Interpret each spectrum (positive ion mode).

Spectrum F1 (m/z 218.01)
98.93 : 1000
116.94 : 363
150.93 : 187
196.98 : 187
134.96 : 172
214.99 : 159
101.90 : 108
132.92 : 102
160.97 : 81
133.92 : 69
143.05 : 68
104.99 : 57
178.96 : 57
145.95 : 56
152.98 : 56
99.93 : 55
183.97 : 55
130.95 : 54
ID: Reads as inorganic or metal-containing ion. This scan alone may not settle the call. RT = 234 s

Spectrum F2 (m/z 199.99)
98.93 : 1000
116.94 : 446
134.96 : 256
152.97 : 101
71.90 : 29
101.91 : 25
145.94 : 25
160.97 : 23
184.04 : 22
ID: Reads as inorganic or metal-containing ion. This scan alone may not settle the call. RT = 236 s

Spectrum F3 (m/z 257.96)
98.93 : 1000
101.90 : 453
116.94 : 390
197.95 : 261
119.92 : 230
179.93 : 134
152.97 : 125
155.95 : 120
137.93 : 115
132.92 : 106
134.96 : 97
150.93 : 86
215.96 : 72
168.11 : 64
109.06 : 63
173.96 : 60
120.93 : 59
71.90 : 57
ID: Reads as inorganic or metal-containing ion. This scan alone may not settle the call. RT = 243 s

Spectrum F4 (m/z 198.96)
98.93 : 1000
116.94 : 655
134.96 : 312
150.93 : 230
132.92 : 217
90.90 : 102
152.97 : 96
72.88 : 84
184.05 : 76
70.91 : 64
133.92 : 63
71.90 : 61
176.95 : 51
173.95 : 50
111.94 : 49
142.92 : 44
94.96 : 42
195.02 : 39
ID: Reads as inorganic or metal-containing ion. This scan alone may not settle the call. RT = 249 s

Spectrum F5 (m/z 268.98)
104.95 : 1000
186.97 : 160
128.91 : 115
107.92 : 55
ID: Reads as inorganic or metal-containing ion. This scan alone may not settle the call. RT = 352 s

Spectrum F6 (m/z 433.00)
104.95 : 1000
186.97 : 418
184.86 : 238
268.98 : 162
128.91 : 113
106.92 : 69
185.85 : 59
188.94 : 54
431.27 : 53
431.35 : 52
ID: Reads as inorganic or metal-containing ion. This scan alone may not settle the call. RT = 362 s

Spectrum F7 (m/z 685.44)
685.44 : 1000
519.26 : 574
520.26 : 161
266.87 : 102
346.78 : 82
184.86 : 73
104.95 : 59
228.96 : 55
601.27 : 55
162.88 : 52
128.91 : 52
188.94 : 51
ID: Ion formula probably C42H63NaO4P+. Another ion of the same compound would help confirm this. RT = 370 s

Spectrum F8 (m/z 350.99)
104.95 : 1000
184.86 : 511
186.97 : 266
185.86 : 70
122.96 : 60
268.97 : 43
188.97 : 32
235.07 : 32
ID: Reads as inorganic or metal-containing ion. This scan alone may not settle the call. RT = 377 s

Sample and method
MS platform: impact HD
Study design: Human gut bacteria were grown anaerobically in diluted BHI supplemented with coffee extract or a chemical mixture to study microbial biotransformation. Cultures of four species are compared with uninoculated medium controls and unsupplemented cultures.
Medium: diluted BHI
Extract: 50% methanol-water
Setting: anaerobic
Time: 48 h
Treatment: coffee extract
Run type: medium control
Dataset: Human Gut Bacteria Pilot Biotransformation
